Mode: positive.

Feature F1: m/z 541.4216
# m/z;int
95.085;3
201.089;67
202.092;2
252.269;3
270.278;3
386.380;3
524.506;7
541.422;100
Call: Ion formula probably C33H58NaO4+. Another ion of the same compound would help confirm this. Estimated probability 0.66. RT 7.3 min.
Assigned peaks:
- 541.422 precursor
- 201.089 C11H14NaO2+

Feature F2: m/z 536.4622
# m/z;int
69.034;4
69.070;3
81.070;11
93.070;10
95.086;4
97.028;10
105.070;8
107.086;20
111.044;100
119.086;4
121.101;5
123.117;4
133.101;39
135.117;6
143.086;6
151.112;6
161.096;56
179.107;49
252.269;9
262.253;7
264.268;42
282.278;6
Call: Fragments with one fitting formula: 151.112 C10H15O+, 143.086 C11H11+, 135.117 C10H15+, 111.044 C6H7O2+, 107.086 C8H11+, 105.070 C8H9+, 97.028 C5H5O2+, 93.070 C7H9+, 81.070 C6H9+. RT 7.3 min.

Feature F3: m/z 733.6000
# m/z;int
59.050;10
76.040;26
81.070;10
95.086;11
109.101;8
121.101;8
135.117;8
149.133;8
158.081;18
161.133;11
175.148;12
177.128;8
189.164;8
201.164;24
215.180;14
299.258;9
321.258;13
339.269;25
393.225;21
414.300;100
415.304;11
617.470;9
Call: Fragments with one fitting formula: 161.133 C12H17+, 158.081 C7H12NO3+, 149.133 C11H17+, 135.117 C10H15+, 109.101 C8H13+, 95.086 C7H11+, 81.070 C6H9+, 76.040 C2H6NO2+, 59.050 C3H7O+. RT 7.3 min.

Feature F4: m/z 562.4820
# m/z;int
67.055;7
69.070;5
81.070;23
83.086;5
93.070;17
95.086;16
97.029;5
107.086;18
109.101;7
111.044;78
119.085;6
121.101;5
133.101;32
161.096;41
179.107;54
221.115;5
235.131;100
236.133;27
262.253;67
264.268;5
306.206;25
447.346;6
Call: Fragments with one fitting formula: 119.085 C9H11+, 111.044 C6H7O2+, 109.101 C8H13+, 107.086 C8H11+, 95.086 C7H11+, 93.070 C7H9+, 81.070 C6H9+, 67.055 C5H7+. RT 7.3 min.

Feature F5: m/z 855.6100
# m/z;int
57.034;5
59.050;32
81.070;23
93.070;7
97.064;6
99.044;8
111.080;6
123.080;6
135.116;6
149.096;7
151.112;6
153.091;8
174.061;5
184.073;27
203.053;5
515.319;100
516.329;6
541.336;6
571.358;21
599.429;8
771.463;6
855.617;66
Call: Fragments with one fitting formula: 151.112 C10H15O+, 149.096 C10H13O+, 135.116 C10H15+, 99.044 C5H7O2+, 93.070 C7H9+, 81.070 C6H9+, 59.050 C3H7O+, 57.034 C3H5O+. RT 7.4 min.

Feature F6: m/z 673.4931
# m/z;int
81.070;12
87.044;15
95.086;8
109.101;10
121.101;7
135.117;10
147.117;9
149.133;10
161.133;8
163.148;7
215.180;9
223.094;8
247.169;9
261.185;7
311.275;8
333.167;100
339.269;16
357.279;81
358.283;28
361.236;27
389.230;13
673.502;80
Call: Fragments with one fitting formula: 163.148 C12H19+, 161.133 C12H17+, 149.133 C11H17+, 147.117 C11H15+, 135.117 C10H15+, 109.101 C8H13+, 95.086 C7H11+, 87.044 C4H7O2+, 81.070 C6H9+. RT 7.4 min.

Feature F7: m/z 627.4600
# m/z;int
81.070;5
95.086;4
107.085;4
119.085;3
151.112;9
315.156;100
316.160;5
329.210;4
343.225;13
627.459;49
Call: Ranked ion formulas (unconfirmed): C37H64NaO6+ (score 0.17, explains 95%). Fragments with one fitting formula: 151.112 C10H15O+. RT 7.4 min.

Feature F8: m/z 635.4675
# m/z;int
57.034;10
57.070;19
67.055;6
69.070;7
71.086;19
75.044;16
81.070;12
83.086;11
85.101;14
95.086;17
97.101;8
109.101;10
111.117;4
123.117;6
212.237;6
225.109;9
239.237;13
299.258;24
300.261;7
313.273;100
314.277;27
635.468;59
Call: Fragments with one fitting formula: 123.117 C9H15+, 109.101 C8H13+, 97.101 C7H13+, 95.086 C7H11+, 85.101 C6H13+, 83.086 C6H11+, 81.070 C6H9+, 75.044 C3H7O2+, 71.086 C5H11+, 69.070 C5H9+, 67.055 C5H7+, 57.070 C4H9+, 57.034 C3H5O+. RT 7.4 min.

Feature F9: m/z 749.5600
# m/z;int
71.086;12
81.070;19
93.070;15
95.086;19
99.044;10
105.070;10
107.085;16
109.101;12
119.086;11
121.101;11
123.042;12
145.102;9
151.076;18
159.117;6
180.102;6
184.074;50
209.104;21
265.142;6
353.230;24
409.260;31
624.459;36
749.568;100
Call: Fragments with one fitting formula: 159.117 C12H15+, 145.102 C11H13+, 119.086 C9H11+, 109.101 C8H13+, 107.085 C8H11+, 105.070 C8H9+, 95.086 C7H11+, 93.070 C7H9+, 81.070 C6H9+, 71.086 C5H11+. RT 7.4 min.

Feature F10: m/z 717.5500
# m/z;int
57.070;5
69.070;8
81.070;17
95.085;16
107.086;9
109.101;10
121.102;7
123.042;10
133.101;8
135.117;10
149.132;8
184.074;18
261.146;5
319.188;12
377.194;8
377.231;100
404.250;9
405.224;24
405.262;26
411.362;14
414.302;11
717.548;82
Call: Fragments with one fitting formula: 149.132 C11H17+, 135.117 C10H15+, 109.101 C8H13+, 107.086 C8H11+, 95.085 C7H11+, 81.070 C6H9+, 69.070 C5H9+, 57.070 C4H9+. RT 7.4 min.

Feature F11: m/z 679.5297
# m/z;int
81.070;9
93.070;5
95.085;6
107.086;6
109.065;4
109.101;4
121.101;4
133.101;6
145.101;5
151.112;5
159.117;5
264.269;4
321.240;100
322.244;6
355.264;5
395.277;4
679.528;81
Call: Ion formula probably C42H72NaO5+. Another ion of the same compound would help confirm this. Estimated probability 0.55. RT 7.4 min.
Assigned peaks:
- 679.528 precursor
- 395.277 C21H40NaO5+
- 355.264 C24H35O2+
- 321.240 C18H34NaO3+
- 159.117 C12H15+
- 151.112 C10H15O+
- 145.101 C11H13+
- 109.101 C8H13+
- 109.065 C7H9O+
- 107.086 C8H11+
- 95.085 C7H11+
- 93.070 C7H9+
- 81.070 C6H9+

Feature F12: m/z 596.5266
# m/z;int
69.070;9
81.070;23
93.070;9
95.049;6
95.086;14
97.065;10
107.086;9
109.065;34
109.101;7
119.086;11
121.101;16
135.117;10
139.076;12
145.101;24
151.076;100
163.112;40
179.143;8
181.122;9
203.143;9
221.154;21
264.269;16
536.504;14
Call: A weak lead: Cer 36:2;O4, C36H69NO5, [M+H]+. This scan alone may not settle the call. Estimated probability 0.60. RT 7.4 min.
Assigned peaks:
- 536.504 C34H66NO3+ loss of C2H4O2
- 264.269 C18H34N+
- 221.154 C14H21O2+
- 203.143 C14H19O+
- 181.122 C11H17O2+
- 179.143 C12H19O+
- 163.112 C11H15O+
- 151.076 C9H11O2+
- 145.101 C11H13+
- 139.076 C8H11O2+
- 135.117 C10H15+
- 119.086 C9H11+
- 109.101 C8H13+
- 109.065 C7H9O+
- 107.086 C8H11+
- 97.065 C6H9O+
- 95.086 C7H11+
- 95.049 C6H7O+
- 93.070 C7H9+
- 81.070 C6H9+
- 69.070 C5H9+

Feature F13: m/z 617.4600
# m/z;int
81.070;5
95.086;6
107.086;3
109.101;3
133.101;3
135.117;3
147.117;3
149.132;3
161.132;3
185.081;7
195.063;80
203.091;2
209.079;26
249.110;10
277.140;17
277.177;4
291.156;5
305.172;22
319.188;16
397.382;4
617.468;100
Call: Fragments with one fitting formula: 95.086 C7H11+, 81.070 C6H9+. RT 7.4 min.

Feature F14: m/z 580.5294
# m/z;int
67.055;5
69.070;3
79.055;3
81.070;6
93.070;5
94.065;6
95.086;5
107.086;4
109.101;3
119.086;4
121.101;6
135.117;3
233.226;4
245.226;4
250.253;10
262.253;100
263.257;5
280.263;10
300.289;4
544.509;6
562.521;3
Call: Ion C36H70NO4+, likely [M+H]+ of C36H69NO4; structure open. Estimated probability 0.99. RT 7.4 min.
Assigned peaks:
- 544.509 C36H66NO2+ loss of 2 H2O
- 280.263 C18H34NO+
- 262.253 C18H32N+
- 250.253 C17H32N+
- 245.226 C18H29+
- 107.086 C8H11+
- 95.086 C7H11+
- 94.065 C6H8N+
- 93.070 C7H9+
- 81.070 C6H9+
- 67.055 C5H7+

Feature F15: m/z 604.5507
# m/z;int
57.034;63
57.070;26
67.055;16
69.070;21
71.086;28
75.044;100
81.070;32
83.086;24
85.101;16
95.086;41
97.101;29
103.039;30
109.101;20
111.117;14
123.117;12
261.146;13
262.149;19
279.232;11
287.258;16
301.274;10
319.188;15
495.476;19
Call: Ranked ion formulas (unconfirmed): C35H74NO6+ (score 0.58, explains 88%). If right, neutral C35H70O6, [M+NH4]+. Assuming C35H74NO6+: fragments: 495.476 C32H63O3+, 301.274 C18H37O3+, 287.258 C17H35O3+, 279.232 C18H31O2+, 123.117 C9H15+, 111.117 C8H15+, 109.101 C8H13+, 103.039 C4H7O3+, 97.101 C7H13+, 95.086 C7H11+, 85.101 C6H13+, 83.086 C6H11+, 81.070 C6H9+, 75.044 C3H7O2+, 71.086 C5H11+, 69.070 C5H9+, 67.055 C5H7+, 57.070 C4H9+, 57.034 C3H5O+. RT 7.5 min.

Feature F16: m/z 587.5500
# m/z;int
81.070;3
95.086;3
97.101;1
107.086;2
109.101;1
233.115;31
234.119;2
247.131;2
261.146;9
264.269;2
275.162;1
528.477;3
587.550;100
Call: Ion formula probably C36H72N2NaO2+. Another ion of the same compound would help confirm this. RT 7.5 min.

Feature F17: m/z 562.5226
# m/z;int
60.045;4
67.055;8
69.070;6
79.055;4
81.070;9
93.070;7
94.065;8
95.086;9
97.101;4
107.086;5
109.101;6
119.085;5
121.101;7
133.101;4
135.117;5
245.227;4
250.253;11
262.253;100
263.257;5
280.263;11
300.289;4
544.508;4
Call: A weak lead: Cer 36:3;O2, C36H67NO3, [M+H]+. Estimated probability 0.61. RT 7.5 min.
Assigned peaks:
- 544.508 C36H66NO2+ loss of H2O
- 280.263 C18H34NO+
- 262.253 C18H32N+
- 250.253 C17H32N+
- 135.117 C10H15+
- 119.085 C9H11+
- 109.101 C8H13+
- 107.086 C8H11+
- 95.086 C7H11+
- 94.065 C6H8N+
- 93.070 C7H9+
- 81.070 C6H9+
- 69.070 C5H9+
- 67.055 C5H7+
- 60.045 C2H6NO+

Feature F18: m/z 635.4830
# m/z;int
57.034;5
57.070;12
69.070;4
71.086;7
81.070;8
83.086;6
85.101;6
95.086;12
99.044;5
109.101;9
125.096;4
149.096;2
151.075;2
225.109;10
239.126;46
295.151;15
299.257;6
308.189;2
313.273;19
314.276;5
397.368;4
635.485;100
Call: Fragments with one fitting formula: 109.101 C8H13+, 95.086 C7H11+, 85.101 C6H13+, 83.086 C6H11+, 81.070 C6H9+, 71.086 C5H11+, 69.070 C5H9+, 57.070 C4H9+, 57.034 C3H5O+. RT 7.5 min.

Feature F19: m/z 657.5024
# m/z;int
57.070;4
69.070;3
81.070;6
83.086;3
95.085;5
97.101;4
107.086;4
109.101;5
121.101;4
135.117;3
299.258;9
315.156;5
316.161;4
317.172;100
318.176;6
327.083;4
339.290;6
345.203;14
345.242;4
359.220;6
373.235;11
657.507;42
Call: Fragments with one fitting formula: 109.101 C8H13+, 81.070 C6H9+. RT 7.5 min.

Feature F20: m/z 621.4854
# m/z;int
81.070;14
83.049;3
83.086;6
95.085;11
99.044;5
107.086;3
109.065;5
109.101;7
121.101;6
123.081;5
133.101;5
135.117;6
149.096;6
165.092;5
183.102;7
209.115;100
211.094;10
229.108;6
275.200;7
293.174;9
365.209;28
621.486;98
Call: Ranked ion formulas (unconfirmed): C39H66NaO4+ (score 0.10, explains 96%). Fragments with one fitting formula: 165.092 C10H13O2+, 135.117 C10H15+, 109.101 C8H13+, 109.065 C7H9O+, 95.085 C7H11+, 83.086 C6H11+, 81.070 C6H9+. RT 7.5 min.

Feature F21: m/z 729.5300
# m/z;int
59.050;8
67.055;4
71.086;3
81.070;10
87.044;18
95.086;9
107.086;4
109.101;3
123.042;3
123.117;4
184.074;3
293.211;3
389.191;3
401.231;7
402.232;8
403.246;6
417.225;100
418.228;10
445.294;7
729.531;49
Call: Fragments with one fitting formula: 95.086 C7H11+, 87.044 C4H7O2+, 81.070 C6H9+, 59.050 C3H7O+. RT 7.5 min.

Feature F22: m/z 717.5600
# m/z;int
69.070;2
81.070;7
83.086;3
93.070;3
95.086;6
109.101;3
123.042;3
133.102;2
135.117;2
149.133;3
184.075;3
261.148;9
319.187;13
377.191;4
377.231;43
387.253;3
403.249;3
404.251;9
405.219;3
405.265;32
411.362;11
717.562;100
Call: Fragments with one fitting formula: 149.133 C11H17+, 135.117 C10H15+, 109.101 C8H13+, 95.086 C7H11+, 93.070 C7H9+, 83.086 C6H11+, 81.070 C6H9+, 69.070 C5H9+. RT 7.5 min.

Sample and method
Species: Homo sapiens
Acquired on: Q Exactive
This injection: method: C18 positive ESI, Q Exactive; material: feces; extract: ethanol-water (9:1); clinical group: healthy
Dataset: Amerindians UrbanizationGradient
Accession: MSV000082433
